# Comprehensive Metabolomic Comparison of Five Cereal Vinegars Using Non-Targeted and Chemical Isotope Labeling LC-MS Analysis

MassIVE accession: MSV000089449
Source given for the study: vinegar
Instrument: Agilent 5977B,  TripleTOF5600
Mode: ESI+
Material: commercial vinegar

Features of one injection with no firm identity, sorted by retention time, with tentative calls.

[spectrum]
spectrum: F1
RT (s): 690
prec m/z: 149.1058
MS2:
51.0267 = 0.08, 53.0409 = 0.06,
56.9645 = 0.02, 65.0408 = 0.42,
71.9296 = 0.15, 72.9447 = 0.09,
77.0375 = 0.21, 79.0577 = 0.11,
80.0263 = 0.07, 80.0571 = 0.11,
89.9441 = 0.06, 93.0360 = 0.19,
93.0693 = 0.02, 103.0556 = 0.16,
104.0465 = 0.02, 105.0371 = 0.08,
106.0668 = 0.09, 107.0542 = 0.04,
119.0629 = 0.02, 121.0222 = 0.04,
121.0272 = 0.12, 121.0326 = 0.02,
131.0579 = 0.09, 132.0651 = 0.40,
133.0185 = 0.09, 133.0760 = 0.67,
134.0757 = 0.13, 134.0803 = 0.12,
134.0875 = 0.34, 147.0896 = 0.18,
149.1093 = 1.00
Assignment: By mass alone: 133.0760 C8H9N2+.

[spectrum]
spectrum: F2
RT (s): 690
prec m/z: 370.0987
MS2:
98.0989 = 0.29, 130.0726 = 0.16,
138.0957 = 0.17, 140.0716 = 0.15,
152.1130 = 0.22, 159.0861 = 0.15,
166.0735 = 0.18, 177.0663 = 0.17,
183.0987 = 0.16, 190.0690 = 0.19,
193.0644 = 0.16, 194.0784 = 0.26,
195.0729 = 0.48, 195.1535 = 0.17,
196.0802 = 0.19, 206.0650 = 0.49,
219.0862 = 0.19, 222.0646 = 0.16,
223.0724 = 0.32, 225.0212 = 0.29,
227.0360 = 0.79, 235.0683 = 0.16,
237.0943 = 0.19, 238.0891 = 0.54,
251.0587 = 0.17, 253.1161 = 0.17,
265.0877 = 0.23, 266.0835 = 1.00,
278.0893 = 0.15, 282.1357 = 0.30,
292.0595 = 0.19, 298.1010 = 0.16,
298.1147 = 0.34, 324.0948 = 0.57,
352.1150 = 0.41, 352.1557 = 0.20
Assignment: Composition C20H17O7+; not identified further. What was isolated is the M+1 isotope of that ion.

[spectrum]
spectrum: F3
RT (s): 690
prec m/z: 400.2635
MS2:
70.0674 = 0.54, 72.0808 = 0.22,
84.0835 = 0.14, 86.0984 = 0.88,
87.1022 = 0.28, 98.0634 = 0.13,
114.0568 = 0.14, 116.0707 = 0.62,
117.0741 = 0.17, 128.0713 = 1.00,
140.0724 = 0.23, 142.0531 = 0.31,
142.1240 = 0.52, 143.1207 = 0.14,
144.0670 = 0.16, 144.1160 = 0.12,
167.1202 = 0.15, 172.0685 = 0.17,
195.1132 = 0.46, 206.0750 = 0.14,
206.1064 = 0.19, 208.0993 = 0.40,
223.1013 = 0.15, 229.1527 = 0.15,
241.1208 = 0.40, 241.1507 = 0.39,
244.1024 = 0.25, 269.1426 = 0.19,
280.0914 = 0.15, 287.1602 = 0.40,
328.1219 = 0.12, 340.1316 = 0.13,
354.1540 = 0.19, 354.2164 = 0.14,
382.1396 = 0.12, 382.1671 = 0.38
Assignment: By mass alone: 128.0713 C6H10NO2+, 116.0707 C5H10NO2+, 72.0808 C4H10N+.

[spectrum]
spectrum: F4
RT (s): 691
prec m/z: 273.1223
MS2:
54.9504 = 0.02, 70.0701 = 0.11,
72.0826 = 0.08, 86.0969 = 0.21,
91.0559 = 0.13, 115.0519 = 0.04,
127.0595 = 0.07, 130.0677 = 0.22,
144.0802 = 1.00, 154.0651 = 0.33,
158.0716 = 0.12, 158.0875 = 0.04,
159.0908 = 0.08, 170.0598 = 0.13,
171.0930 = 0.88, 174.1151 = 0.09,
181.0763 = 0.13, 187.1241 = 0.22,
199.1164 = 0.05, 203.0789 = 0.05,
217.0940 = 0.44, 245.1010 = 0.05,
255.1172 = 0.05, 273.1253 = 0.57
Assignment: Likely formula C15H16N2O3 ([M+H]+, ion C15H17N2O3+).
Peak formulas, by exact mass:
86.0969: C5H12N+
144.0802: C10H10N+
154.0651: C11H8N+
158.0716: C11H10O+•
159.0908: C10H11N2+
170.0598: C11H8NO+
171.0930: C11H11N2+
181.0763: C12H9N2+ loss of C3H8O3
187.1241: C12H15N2+ loss of C3H2O3
273.1253: precursor
Structure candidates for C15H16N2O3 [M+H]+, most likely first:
COC(=O)C1Cc2c([nH]c3ccccc23)CN1C(C)=O: 0.38
CCC(=O)N1Cc2[nH]c3ccccc3c2CC1C(=O)O: 0.07
CCC(=O)N1CCc2c([nH]c3ccccc23)C1C(=O)O: 0.06
not listed: 0.49

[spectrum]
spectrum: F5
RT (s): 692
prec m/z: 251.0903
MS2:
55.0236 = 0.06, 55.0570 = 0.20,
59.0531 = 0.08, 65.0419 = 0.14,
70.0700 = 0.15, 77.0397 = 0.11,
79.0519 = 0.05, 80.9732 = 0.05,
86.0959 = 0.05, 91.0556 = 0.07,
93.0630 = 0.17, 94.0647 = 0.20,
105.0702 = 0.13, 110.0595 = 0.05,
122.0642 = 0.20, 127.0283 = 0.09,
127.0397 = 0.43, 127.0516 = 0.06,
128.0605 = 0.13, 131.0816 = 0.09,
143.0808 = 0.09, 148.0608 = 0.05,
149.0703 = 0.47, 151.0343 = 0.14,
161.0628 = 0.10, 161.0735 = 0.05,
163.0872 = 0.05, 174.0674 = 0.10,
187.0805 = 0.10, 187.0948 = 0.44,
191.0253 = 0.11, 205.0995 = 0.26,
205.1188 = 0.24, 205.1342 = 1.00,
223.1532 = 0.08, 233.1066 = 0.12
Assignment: Best ion formula, uncertain: C13H15O5+. This scan alone may not settle the call. Much of the strong signal is not assigned to this ion.

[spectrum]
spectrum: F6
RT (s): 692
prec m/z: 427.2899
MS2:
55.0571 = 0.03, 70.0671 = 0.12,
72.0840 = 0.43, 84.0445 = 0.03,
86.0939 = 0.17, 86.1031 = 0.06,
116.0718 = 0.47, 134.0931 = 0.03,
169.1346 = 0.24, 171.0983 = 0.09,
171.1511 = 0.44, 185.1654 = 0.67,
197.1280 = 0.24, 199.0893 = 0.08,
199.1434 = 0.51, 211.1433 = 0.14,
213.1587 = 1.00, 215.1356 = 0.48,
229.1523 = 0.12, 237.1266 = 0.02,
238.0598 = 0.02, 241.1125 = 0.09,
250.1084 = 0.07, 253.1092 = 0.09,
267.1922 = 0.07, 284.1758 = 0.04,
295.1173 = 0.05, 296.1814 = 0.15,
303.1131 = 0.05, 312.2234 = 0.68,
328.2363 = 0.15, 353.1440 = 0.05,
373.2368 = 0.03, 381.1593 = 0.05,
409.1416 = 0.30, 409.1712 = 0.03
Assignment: Likely formula C21H38N4O5 ([M+H]+, ion C21H39N4O5+). This scan alone may not settle the call.
Peak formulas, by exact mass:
116.0718: C5H10NO2+
169.1346: C9H17N2O+
185.1654: C10H21N2O+
197.1280: C10H17N2O2+
199.1434: C10H19N2O2+
211.1433: C11H19N2O2+
213.1587: C11H21N2O2+
267.1922: C11H27N2O5+

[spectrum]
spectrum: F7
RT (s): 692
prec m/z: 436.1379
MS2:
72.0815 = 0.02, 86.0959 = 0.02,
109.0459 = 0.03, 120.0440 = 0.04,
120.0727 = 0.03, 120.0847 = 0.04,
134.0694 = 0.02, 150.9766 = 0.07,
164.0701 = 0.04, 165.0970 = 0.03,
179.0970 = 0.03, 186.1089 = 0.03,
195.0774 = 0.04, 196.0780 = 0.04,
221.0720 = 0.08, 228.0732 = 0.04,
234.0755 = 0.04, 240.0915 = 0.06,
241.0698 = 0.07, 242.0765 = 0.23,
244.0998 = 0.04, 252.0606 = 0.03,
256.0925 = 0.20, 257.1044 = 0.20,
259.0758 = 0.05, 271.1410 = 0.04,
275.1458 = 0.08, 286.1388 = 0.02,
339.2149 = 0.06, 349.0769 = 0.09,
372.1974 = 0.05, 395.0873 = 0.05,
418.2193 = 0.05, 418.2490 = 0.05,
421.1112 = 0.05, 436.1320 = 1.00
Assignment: By mass alone: 86.0959 C5H12N+, 72.0815 C4H10N+.

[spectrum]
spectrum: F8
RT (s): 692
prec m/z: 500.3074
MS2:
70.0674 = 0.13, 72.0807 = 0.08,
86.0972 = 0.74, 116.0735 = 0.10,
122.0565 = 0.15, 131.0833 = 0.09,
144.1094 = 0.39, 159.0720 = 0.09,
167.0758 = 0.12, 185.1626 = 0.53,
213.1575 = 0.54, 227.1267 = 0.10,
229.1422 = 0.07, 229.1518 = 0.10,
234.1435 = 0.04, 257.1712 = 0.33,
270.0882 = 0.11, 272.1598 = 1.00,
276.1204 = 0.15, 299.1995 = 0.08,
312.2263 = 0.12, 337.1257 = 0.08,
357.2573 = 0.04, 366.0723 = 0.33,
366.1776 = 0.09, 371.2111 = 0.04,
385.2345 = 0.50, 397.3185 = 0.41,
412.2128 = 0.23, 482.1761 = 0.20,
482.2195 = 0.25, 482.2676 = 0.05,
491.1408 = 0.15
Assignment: By mass alone: 86.0972 C5H12N+, 72.0807 C4H10N+. Commonly read as 86.0972 (leucine or isoleucine immonium), though other structures fit.

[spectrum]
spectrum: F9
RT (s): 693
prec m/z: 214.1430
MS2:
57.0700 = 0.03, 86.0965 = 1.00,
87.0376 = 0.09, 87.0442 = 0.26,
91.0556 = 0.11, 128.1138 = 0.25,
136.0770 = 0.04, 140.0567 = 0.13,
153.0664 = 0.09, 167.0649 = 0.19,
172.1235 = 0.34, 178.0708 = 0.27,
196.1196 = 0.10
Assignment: By mass alone: 87.0442 C4H7O2+, 86.0965 C5H12N+. Commonly read as 86.0965 (leucine or isoleucine immonium), though other structures fit.

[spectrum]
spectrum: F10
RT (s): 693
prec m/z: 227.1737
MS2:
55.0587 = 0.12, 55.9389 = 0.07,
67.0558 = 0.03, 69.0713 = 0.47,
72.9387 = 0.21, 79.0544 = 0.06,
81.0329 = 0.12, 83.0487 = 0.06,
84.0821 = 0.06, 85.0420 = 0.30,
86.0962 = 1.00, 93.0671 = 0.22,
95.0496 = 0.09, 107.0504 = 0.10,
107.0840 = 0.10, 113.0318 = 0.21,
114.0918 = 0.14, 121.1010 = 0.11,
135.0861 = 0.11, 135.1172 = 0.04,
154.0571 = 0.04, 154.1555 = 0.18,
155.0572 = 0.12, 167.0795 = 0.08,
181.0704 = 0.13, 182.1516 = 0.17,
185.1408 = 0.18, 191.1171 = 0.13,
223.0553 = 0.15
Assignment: Best ion formula, uncertain: C12H23N2O2+.

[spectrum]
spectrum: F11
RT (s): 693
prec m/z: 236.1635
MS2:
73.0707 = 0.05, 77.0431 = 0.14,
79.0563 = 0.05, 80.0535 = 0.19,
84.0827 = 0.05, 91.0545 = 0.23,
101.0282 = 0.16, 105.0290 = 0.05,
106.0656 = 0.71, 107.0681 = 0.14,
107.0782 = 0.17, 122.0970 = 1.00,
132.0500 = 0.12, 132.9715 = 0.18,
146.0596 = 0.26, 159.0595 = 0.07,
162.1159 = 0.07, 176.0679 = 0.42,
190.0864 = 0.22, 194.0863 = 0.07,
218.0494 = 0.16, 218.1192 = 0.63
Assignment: By mass alone: 122.0970 C8H12N+, 106.0656 C7H8N+, 91.0545 C7H7+. Commonly read as 91.0545 (benzyl or tropylium), though other structures fit.

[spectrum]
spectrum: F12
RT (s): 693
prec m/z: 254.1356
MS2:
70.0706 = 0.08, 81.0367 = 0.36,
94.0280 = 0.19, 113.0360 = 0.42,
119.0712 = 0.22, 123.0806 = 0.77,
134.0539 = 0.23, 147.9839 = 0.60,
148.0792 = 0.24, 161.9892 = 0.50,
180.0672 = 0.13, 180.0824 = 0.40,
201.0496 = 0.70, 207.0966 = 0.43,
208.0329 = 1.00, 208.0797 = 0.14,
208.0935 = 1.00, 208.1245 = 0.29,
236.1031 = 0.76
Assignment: Losses from the precursor: C2H6O to 208.0935. By mass alone: 119.0712 C5H11O3+.

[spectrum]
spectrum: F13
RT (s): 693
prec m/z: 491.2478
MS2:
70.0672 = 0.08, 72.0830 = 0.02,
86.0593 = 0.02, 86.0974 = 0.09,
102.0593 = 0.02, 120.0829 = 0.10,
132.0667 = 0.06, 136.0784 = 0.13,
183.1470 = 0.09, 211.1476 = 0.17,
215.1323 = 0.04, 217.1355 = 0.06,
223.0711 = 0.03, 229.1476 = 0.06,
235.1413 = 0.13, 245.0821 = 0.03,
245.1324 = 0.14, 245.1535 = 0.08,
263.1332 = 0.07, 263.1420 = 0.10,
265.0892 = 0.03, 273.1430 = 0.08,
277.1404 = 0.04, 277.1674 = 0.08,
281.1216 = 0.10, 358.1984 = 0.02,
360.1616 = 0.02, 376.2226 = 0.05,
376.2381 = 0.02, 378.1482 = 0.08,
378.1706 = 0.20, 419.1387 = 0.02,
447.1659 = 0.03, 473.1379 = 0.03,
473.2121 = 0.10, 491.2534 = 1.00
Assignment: Best ion formula, uncertain: C24H35N4O7+.
Peak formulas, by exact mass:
86.0593: C4H8NO+
86.0974: C5H12N+
132.0667: C5H10NO3+
211.1476: C16H19+
223.0711: C10H11N2O4+
229.1476: C15H19NO+•
235.1413: C8H19N4O4+
245.1324: C19H17+
245.1535: C16H21O2+
273.1430: C12H21N2O5+
277.1404: C11H21N2O6+
358.1984: C16H28N3O6+
360.1616: C23H22NO3+
376.2226: C20H30N3O4+
376.2381: C21H32N2O4+•
378.1706: C23H24NO4+
491.2534: precursor

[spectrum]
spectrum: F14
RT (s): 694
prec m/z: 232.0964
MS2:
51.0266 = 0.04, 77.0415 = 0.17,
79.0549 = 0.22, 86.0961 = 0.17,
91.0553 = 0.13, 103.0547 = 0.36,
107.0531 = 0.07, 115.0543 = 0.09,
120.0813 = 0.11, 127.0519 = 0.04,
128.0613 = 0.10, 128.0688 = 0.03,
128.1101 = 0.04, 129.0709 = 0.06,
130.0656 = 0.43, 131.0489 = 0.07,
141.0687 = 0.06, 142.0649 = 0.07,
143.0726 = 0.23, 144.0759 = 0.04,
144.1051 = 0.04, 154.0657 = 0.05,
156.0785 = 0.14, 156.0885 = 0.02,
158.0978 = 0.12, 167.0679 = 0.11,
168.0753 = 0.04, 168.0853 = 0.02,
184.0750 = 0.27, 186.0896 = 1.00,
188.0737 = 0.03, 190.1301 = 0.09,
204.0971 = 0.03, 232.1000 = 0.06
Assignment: Likely formula C13H13NO3 ([M+H]+, ion C13H14NO3+). Class: Carboxylic acids and derivatives.
Peak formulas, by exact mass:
79.0549: C6H7+
91.0553: C7H7+
103.0547: C8H7+
115.0543: C9H7+
120.0813: C8H10N+
129.0709: C10H9+
130.0656: C9H8N+
131.0489: C9H7O+
142.0649: C10H8N+ loss of C3H6O3
143.0726: C10H9N+•
154.0657: C11H8N+ loss of C2H6O3
184.0750: C12H10NO+ loss of CH4O2
Structure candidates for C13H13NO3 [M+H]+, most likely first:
2-(furan-2-ylamino)-3-phenylpropanoic acid, O=C(O)C(Cc1ccccc1)Nc1ccco1: 0.14
O=C(O)C(Cc1ccccc1)N1CC=CC1=O (in silico): 0.14
2-(but-3-ynoylamino)-3-phenylpropanoic acid, C#CCC(=O)NC(Cc1ccccc1)C(=O)O: 0.03
not listed: 0.69

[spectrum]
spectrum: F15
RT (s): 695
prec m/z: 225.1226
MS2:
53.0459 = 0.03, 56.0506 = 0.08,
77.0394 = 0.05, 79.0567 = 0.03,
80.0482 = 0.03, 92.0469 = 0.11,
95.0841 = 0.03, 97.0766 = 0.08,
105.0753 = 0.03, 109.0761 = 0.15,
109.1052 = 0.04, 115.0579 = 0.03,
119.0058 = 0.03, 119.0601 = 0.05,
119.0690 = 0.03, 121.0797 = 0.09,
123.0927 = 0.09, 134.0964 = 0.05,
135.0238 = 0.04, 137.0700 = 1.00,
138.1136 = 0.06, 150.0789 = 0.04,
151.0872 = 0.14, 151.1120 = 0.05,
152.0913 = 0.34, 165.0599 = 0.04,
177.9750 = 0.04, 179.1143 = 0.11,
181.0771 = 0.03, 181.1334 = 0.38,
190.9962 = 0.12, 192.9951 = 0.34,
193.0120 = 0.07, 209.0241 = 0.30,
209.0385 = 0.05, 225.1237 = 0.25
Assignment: Likely formula C11H16N2O3 ([M+H]+, ion C11H17N2O3+).
Peak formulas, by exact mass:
56.0506: C3H6N+
77.0394: C6H5+
97.0766: C5H9N2+
109.0761: C6H9N2+
119.0601: C7H7N2+
123.0927: C7H11N2+
134.0964: C9H12N+ loss of C2H5NO3
137.0700: C7H9N2O+ loss of C4H8O2
151.0872: C8H11N2O+ loss of C3H6O2
151.1120: C10H15O+ loss of CH2N2O2
181.1334: C10H17N2O+ loss of CO2
225.1237: precursor

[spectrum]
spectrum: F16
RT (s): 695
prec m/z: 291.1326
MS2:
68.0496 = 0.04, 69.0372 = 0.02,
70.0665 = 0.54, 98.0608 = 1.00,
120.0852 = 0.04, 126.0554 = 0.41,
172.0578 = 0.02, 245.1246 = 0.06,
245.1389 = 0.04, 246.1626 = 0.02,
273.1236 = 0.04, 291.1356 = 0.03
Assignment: Likely formula C15H18N2O4 ([M+H]+, ion C15H19N2O4+). Class: Carboxylic acids and derivatives. This scan alone may not settle the call.
Peak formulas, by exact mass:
98.0608: C5H8NO+
126.0554: C6H8NO2+
273.1236: C15H17N2O3+ loss of H2O
291.1356: precursor
Structure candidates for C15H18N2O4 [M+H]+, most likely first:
O=CN1CCCC1C(=O)NC(Cc1ccccc1)C(=O)O (in silico): 0.14
O=C(CN1CCCC1=O)NC(Cc1ccccc1)C(=O)O: 0.07
not listed: 0.79
